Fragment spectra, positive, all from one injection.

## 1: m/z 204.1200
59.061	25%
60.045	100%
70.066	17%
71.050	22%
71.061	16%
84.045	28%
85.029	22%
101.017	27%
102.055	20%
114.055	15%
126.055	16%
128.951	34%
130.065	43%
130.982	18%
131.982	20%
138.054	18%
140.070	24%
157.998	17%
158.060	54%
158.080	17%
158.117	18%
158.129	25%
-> Reads as inorganic or metal-containing ion. A better scan would help confirm this. RT 28 s.

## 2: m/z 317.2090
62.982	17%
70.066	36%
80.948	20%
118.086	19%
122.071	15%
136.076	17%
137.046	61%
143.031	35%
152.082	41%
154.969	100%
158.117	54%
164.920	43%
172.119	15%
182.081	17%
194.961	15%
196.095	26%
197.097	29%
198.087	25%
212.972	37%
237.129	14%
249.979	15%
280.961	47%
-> Small ions: 118.086 C5H12NO2+, 70.066 C4H8N+. Commonly read as 70.066 (proline immonium), though other structures fit. No confident formula. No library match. RT 28 s.

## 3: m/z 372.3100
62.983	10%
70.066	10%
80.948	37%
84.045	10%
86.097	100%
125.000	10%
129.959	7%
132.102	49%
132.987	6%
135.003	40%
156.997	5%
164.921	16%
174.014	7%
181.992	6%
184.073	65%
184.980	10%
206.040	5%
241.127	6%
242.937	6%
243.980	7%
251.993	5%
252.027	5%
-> Small ions: 86.097 C5H12N+, 84.045 C4H6NO+, 70.066 C4H8N+. No confident formula. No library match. RT 28 s.

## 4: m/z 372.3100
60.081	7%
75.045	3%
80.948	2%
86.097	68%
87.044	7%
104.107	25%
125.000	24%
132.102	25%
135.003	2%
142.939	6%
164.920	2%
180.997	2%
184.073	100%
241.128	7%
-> Small ions: 104.107 C5H14NO+, 87.044 C4H7O2+, 86.097 C5H12N+, 60.081 C3H10N+. Commonly read as 104.107 (choline), though other structures fit. No confident formula. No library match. RT 29 s.

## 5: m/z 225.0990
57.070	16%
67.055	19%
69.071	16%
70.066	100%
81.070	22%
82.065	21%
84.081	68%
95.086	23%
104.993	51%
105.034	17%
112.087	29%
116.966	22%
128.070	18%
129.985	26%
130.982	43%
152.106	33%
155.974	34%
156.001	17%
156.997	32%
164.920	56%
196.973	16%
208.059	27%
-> Reads as inorganic or metal-containing ion. A better scan would help confirm this. RT 29 s.

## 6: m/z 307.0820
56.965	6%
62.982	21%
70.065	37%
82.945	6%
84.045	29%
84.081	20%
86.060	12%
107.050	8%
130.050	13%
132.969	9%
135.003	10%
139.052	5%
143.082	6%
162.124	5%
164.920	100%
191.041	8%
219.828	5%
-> Small ions: 86.060 C4H8NO+, 84.081 C5H10N+, 84.045 C4H6NO+, 70.065 C4H8N+. Commonly read as 84.081 (lysine or pipecolate immonium), 84.045 (glutamate or glutamine fragment), 70.065 (proline immonium), though other structures fit. No confident formula. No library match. RT 27 s.

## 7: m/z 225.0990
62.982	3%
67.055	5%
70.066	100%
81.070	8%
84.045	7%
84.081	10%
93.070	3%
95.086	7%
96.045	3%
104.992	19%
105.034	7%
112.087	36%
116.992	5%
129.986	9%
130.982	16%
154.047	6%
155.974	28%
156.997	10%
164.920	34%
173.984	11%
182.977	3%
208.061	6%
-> Reads as inorganic or metal-containing ion. A better scan would help confirm this. RT 27 s.

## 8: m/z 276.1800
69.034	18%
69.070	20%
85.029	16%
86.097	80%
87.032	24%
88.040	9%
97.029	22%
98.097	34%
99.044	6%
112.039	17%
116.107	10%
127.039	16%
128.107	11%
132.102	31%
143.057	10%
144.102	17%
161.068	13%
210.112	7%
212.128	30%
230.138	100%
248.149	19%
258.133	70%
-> Reads as inorganic or metal-containing ion. A better scan would help confirm this. RT 28 s.

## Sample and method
Mass spectrometer: Q Exactive
Preparation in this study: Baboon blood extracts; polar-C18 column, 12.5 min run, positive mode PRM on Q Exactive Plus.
Run type: pooled QC
Method: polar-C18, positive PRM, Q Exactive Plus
Data set: Massive UTEP BB Pos PRM 04192019
